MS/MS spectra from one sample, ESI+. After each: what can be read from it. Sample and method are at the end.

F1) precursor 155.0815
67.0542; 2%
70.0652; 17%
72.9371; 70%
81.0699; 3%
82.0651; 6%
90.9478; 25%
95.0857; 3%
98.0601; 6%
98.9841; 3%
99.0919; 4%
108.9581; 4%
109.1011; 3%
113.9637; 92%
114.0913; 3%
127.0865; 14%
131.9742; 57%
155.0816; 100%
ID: The ion is C7H11N2O2+. Some main peaks are unassigned, so the spectrum may be mixed. It comes off at 4.9 min.

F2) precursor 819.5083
58.0654; 4% "C3H8N+"
138.0218; 38% "C3H8NO3S+"
156.0325; 100% "C3H10NO4S+"
392.2463; 12% "C19H38NO5S+"
410.2568; 14%
ID: Tentative composition C38H79N2O12S2+. Estimated probability 0.59. It comes off at 4.8 min.

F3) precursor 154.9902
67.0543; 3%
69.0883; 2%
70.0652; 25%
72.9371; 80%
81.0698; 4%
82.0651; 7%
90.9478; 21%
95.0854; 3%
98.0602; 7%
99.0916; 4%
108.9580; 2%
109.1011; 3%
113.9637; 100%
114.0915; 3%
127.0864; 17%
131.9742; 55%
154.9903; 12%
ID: Probably not a sample metabolite as such: iron adduct ion, FeC4H7N2O+. Estimated probability 0.95. It comes off at 4.7 min.

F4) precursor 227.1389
55.0545; 6% "C4H7+"
57.0702; 8% "C4H9+"
68.0496; 9% "C4H6N+"
69.0700; 12% "C5H9+"
83.0855; 6% "C6H11+"
86.0600; 44% "C4H8NO+"
86.0964; 75% "C5H12N+"
93.0700; 6% "C7H9+"
95.0856; 9% "C7H11+"
97.1012; 6% "C7H13+"
107.0856; 5% "C8H11+"
114.0550; 16% "C5H8NO2+"
114.0915; 12% "C6H12NO+"
121.1011; 6% "C9H13+"
177.1639; 6%
181.1337; 6% "C10H17N2O+ (loss of CH2O2)"
199.1442; 7% "C10H19N2O2+ (loss of CO)"
227.1394; 100% "C11H19N2O3+ precursor"
ID: [M+H]+ of C11H18N2O3; a weak lead is cyclo(L-Leu-L-4-Hyp), CC(C)CC1NC(=O)C2CC(O)CN2C1=O or something close to it. Likely class: Carboxylic acids and derivatives. Estimated probability 0.52. It comes off at 4.8 min.
Structure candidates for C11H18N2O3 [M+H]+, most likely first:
- cyclo(L-Leu-L-4-Hyp), CC(C)CC1NC(=O)C2CC(O)CN2C1=O: 0.11
- CC(C)CC1NC(=O)C2C(O)CCN2C1=O: 0.06
- CCC(C)C1NC(=O)C2CC(O)CN2C1=O: 0.05
- CCC(C)C1NC(=O)C2C(O)CCN2C1=O: 0.05
- not listed: 0.73

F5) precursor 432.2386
76.0393; 9% "C2H6NO2+"
119.0855; 5% "C9H11+"
135.0802; 2%
156.0323; 2%
160.0040; 17%
178.0144; 100%
339.2672; 2%
414.2283; 23% "C19H37NNaO5S+ (loss of H2O)"
414.2981; 2%
432.2392; 16% "C19H39NNaO6S+ precursor"
ID: Ion C19H39NNaO6S+, likely [M+Na]+ of C19H39NO6S; structure open. Estimated probability 0.88. It comes off at 4.8 min.

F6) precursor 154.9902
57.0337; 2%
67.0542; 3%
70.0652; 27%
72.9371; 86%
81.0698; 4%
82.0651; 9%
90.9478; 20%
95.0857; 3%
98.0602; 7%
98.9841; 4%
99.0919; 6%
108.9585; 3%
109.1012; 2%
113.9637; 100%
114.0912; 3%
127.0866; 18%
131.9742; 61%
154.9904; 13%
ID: Probably not a sample metabolite as such: iron adduct ion, FeC4H7N2O+. Estimated probability 0.95. It comes off at 4.9 min.

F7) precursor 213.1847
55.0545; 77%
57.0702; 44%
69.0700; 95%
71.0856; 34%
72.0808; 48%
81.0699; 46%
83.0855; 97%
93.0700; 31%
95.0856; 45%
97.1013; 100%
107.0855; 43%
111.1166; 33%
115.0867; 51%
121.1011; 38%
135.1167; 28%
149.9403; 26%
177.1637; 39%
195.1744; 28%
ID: Precursor loses H2O to 195.1744, 2 H2O to 177.1637. Fragments with one fitting formula: 111.1166 C8H15+, 97.1013 C7H13+, 95.0856 C7H11+, 83.0855 C6H11+, 81.0699 C6H9+, 71.0856 C5H11+, 69.0700 C5H9+, 57.0702 C4H9+, 55.0545 C4H7+. It comes off at 4.8 min.

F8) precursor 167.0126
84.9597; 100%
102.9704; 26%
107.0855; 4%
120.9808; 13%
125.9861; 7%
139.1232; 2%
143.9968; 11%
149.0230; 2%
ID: Likely inorganic or metal-containing ion. Estimated probability 0.80. It comes off at 4.9 min.

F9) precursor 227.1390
55.0545; 7% "C4H7+"
57.0702; 8% "C4H9+"
68.0495; 9% "C4H6N+"
69.0700; 16% "C5H9+"
81.0699; 7% "C6H9+"
83.0856; 10% "C6H11+"
86.0601; 43% "C4H8NO+"
86.0965; 73% "C5H12N+"
95.0857; 8% "C7H11+"
97.1013; 10% "C7H13+"
107.0856; 6% "C8H11+"
109.1012; 6% "C8H13+"
114.0550; 17% "C5H8NO2+"
114.0914; 12% "C6H12NO+"
121.1011; 6% "C9H13+"
181.1342; 6% "C10H17N2O+ (loss of CH2O2)"
199.1441; 7% "C10H19N2O2+ (loss of CO)"
227.1396; 100% "C11H19N2O3+ precursor"
ID: [M+H]+ of C11H18N2O3; a weak lead is cyclo(L-Leu-L-4-Hyp), CC(C)CC1NC(=O)C2CC(O)CN2C1=O or something close to it. Estimated probability 0.52. It comes off at 4.9 min.
Structure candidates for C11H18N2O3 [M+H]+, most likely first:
- cyclo(L-Leu-L-4-Hyp), CC(C)CC1NC(=O)C2CC(O)CN2C1=O: 0.11
- CC(C)CC1NC(=O)C2C(O)CCN2C1=O: 0.06
- CCC(C)C1NC(=O)C2CC(O)CN2C1=O: 0.05
- CCC(C)C1NC(=O)C2C(O)CCN2C1=O: 0.05
- not listed: 0.73

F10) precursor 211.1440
55.0545; 6% "C4H7+"
57.0702; 8% "C4H9+"
67.0543; 8% "C5H7+"
69.0700; 9% "C5H9+"
70.0652; 48% "C4H8N+"
81.0699; 13% "C6H9+"
83.0854; 8% "C6H11+"
86.0964; 34% "C5H12N+"
95.0856; 20% "C7H11+"
98.0601; 13% "C5H8NO+"
98.9843; 10%
105.0335; 6% "C7H5O+"
109.1011; 16% "C8H13+"
114.0913; 6% "C6H12NO+ (loss of C5H7NO)"
165.1638; 6%
183.1494; 9% "C10H19N2O+ (loss of CO)"
193.1586; 9%
211.1445; 100% "C11H19N2O2+ precursor"
ID: Likely Cyclo(proline-leucine), CC(C)CC1NC(=O)C2CCCN2C1=O or a close isomer (C11H18N2O2, [M+H]+). Likely class: Carboxylic acids and derivatives. Estimated probability 0.80. It comes off at 4.9 min.
Structure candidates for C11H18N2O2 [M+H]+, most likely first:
- Cyclo(proline-leucine), CC(C)CC1NC(=O)C2CCCN2C1=O: 0.80
- not listed: 0.20

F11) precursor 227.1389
55.0545; 6% "C4H7+"
57.0702; 8% "C4H9+"
68.0496; 7% "C4H6N+"
69.0700; 15% "C5H9+"
81.0699; 9% "C6H9+"
83.0856; 8% "C6H11+"
86.0601; 45% "C4H8NO+"
86.0964; 74% "C5H12N+"
93.0699; 6% "C7H9+"
95.0856; 12% "C7H11+"
97.1013; 6% "C7H13+"
109.1012; 7% "C8H13+"
114.0549; 16% "C5H8NO2+"
114.0914; 13% "C6H12NO+"
121.1010; 7% "C9H13+"
177.1637; 6%
199.1437; 6% "C10H19N2O2+ (loss of CO)"
227.1394; 100% "C11H19N2O3+ precursor"
ID: [M+H]+ of C11H18N2O3; a weak lead is cyclo(L-Leu-L-4-Hyp), CC(C)CC1NC(=O)C2CC(O)CN2C1=O or something close to it. Likely class: Carboxylic acids and derivatives. Estimated probability 0.52. It comes off at 4.7 min.
Structure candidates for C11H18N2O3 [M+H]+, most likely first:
- cyclo(L-Leu-L-4-Hyp), CC(C)CC1NC(=O)C2CC(O)CN2C1=O: 0.11
- CC(C)CC1NC(=O)C2C(O)CCN2C1=O: 0.06
- CCC(C)C1NC(=O)C2CC(O)CN2C1=O: 0.05
- CCC(C)C1NC(=O)C2C(O)CCN2C1=O: 0.05
- not listed: 0.73

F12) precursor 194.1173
58.0654; 22% "C3H8N+"
76.0757; 3% "C3H10NO+"
91.0542; 5% "C7H7+"
107.0491; 6% "C7H7O+ (loss of C4H9NO)"
111.9678; 1%
135.0439; 66% "C8H7O2+ (loss of C3H9N)"
138.0660; 8%
170.9733; 2%
176.0706; 2%
176.1065; 2%
177.0549; 1%
194.1174; 100% "C11H16NO2+ precursor"
ID: [M]+ of C11H16NO2; a weak lead is (4-carboxyphenyl)methyl-trimethylazanium, C[N+](C)(C)Cc1ccc(C(=O)O)cc1 or something close to it. Estimated probability 0.52. It comes off at 4.7 min.
Structure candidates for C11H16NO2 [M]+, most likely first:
- (4-carboxyphenyl)methyl-trimethylazanium, C[N+](C)(C)Cc1ccc(C(=O)O)cc1: 0.34
- (3-carboxyphenyl)methyl-trimethylazanium, C[N+](C)(C)Cc1cccc(C(=O)O)c1: 0.06
- not listed: 0.60

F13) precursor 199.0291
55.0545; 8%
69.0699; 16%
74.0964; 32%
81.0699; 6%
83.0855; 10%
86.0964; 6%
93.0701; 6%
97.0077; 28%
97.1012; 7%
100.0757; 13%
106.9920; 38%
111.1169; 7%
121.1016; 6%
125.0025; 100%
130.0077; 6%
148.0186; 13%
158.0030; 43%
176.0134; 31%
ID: Fragments with one fitting formula: 55.0545 C4H7+. It comes off at 4.9 min.

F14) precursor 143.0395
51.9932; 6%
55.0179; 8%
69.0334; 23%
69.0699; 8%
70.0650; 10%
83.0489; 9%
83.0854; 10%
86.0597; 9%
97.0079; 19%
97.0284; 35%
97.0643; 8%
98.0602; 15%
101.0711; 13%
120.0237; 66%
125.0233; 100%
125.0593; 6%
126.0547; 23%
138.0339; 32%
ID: Fragments with one fitting formula: 98.0602 C5H8NO+, 70.0650 C4H8N+, 69.0699 C5H9+. It comes off at 4.7 min.

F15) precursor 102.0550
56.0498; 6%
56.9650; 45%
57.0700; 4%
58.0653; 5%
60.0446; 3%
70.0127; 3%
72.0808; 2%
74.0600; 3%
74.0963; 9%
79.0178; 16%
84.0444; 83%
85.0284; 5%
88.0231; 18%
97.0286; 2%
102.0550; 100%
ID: The ion is C4H8NO2+. It comes off at 4.6 min.

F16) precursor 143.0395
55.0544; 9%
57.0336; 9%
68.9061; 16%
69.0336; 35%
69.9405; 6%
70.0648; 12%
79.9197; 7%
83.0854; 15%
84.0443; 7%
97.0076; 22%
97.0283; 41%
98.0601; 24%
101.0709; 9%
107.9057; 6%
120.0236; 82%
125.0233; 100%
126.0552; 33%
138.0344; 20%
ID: Fragments with one fitting formula: 98.0601 C5H8NO+, 84.0443 C4H6NO+, 70.0648 C4H8N+, 69.0336 C4H5O+. It comes off at 4.8 min.

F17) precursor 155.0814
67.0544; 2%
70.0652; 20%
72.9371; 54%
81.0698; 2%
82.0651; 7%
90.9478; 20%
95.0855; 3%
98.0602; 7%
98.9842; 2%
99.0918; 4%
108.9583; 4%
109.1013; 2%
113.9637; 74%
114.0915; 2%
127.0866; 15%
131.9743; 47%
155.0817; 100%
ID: The ion is C7H11N2O2+. Some main peaks are unassigned, so the spectrum may be mixed. It comes off at 4.8 min.

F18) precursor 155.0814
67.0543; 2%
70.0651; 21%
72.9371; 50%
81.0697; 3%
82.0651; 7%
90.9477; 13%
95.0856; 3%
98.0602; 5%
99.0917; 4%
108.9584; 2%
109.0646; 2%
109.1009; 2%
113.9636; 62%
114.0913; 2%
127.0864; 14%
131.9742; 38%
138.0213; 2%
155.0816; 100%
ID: The ion is C7H11N2O2+. Some main peaks are unassigned, so the spectrum may be mixed. It comes off at 4.7 min.

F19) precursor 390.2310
56.0498; 21% "C3H6N+"
57.0702; 10% "C4H9+"
58.0654; 12% "C3H8N+"
67.0543; 9% "C5H7+"
69.0700; 9% "C5H9+"
81.0699; 12% "C6H9+"
95.0855; 13% "C7H11+"
109.1015; 9% "C8H13+"
138.0219; 100% "C3H8NO3S+"
156.0325; 13% "C3H10NO4S+"
166.0168; 14% "C4H8NO4S+"
194.0118; 7% "C5H8NO5S+"
208.0277; 13% "C6H10NO5S+"
250.0739; 8% "C9H16NO5S+"
264.0900; 10% "C10H18NO5S+"
278.1061; 8% "C11H20NO5S+"
362.2357; 22% "C18H36NO4S+ (loss of CO)"
390.2306; 54% "C19H36NO5S+ precursor"
ID: Tentative composition C19H36NO5S+. Estimated probability 0.69. It comes off at 4.9 min.

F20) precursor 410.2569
56.0498; 11% "C3H6N+"
58.0654; 9% "C3H8N+"
69.0700; 2%
138.0220; 56% "C3H8NO3S+"
156.0327; 100% "C3H10NO4S+"
392.2468; 8% "C19H38NO5S+ (loss of H2O)"
ID: Ion C19H40NO6S+, likely [M+H]+ of C19H39NO6S; structure open. Estimated probability 0.80. It comes off at 4.8 min.

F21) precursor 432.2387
119.0856; 5% "C9H11+"
156.0323; 3%
160.0041; 18% "C3H7NNaO3S+"
178.0145; 100%
414.2284; 25% "C19H37NNaO5S+ (loss of H2O)"
432.2390; 16% "C19H39NNaO6S+ precursor"
ID: Ion C19H39NNaO6S+, likely [M+Na]+ of C19H39NO6S; structure open. Estimated probability 0.88. It comes off at 4.7 min.

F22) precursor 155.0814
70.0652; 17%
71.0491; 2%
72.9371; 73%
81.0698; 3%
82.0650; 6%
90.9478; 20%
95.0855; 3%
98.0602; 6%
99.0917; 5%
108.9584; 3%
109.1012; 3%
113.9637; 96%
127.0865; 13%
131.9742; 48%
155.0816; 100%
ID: The ion is C7H11N2O2+. Some main peaks are unassigned, so the spectrum may be mixed. It comes off at 4.6 min.

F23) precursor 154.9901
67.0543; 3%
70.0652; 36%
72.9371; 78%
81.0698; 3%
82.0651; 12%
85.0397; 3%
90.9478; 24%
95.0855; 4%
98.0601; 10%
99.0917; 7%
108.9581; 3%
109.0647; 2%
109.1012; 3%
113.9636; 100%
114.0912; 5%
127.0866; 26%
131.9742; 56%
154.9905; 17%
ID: Probably not a sample metabolite as such: iron adduct ion, FeC4H7N2O+. Estimated probability 0.95. It comes off at 4.8 min.

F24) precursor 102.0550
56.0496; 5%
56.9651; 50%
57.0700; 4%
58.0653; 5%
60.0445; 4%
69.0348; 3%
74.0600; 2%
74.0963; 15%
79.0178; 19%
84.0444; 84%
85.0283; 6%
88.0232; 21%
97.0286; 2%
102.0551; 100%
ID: The ion is C4H8NO2+. It comes off at 4.9 min.

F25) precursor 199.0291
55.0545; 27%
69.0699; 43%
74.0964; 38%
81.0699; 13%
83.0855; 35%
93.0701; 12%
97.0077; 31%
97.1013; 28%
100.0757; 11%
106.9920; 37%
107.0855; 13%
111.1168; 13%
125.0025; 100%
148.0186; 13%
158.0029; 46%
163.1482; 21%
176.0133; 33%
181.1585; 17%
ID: Fragments with one fitting formula: 55.0545 C4H7+. It comes off at 4.6 min.

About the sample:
Sample origin: Ruegeria arenilitoris
Acquired on: Q Exactive Plus
Preparation in this study: Bacterial cultures extracted with ethyl acetate; Q Exactive Plus, electrospray positive mode.
This injection: method: Q Exactive Plus, positive ESI; material: bacterial culture extract from marine coral isolate; extract: ethyl acetate
Title: 18 Bacterial Strains 03092020
Keywords: marine, bacteria
MassIVE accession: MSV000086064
